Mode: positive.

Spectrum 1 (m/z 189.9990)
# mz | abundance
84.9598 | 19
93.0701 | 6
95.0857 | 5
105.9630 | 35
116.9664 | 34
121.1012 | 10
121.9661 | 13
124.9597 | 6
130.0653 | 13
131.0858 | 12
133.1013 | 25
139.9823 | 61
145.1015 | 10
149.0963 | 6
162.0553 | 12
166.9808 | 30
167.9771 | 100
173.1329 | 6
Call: Reads as inorganic or metal-containing ion. This scan alone may not settle the call. It comes off at 503 s.

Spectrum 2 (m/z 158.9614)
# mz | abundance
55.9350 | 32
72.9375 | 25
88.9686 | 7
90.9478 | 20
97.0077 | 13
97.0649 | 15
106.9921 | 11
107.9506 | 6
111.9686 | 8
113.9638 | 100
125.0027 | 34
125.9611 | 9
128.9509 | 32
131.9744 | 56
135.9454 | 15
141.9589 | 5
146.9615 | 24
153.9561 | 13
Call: Reads as inorganic or metal-containing ion. It comes off at 502 s.

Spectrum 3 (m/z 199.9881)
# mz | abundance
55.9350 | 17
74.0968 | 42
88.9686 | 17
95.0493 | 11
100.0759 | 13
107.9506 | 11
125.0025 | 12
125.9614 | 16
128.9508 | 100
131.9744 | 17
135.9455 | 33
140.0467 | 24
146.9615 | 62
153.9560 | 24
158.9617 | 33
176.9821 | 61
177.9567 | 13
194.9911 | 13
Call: Reads as inorganic or metal-containing ion. It comes off at 503 s.

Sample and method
Species: Homo sapiens
Acquired on: Q Exactive
This injection: method: C18 positive ESI, Q Exactive; material: feces; clinical group: healthy; extract: ethanol-water (9:1)
Study: Amerindians UrbanizationGradient
